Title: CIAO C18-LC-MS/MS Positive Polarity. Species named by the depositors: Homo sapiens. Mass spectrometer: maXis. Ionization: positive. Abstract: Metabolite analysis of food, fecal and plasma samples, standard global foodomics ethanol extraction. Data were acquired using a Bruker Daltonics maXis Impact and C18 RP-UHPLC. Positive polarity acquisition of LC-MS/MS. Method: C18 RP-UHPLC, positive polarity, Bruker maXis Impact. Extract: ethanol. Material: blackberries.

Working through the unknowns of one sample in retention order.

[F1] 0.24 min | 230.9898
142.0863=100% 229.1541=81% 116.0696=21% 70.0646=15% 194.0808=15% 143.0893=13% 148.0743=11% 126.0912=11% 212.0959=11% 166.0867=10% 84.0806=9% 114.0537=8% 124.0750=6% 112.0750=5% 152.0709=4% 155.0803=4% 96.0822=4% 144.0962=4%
Unassigned.

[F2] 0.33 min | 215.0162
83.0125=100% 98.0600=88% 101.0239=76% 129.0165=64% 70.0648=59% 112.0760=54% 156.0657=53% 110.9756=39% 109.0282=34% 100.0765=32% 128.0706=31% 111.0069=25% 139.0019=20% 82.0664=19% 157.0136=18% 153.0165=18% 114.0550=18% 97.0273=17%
Mass differences fit C3H2O3 to 129.0165. By mass alone: 111.0069 C5H3O3+, 83.0125 C4H3O2+.

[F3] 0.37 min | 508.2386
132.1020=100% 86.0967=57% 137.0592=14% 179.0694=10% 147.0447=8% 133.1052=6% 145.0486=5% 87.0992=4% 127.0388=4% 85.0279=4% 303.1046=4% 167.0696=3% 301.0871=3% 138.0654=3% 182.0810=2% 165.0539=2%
Tentative composition C22H38NO12+. The call may need more than this one scan. (p = 0.55).
Annotated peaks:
137.0592 C8H9O2+
145.0486 C6H9O4+
147.0447 C9H7O2+
179.0694 C10H11O3+
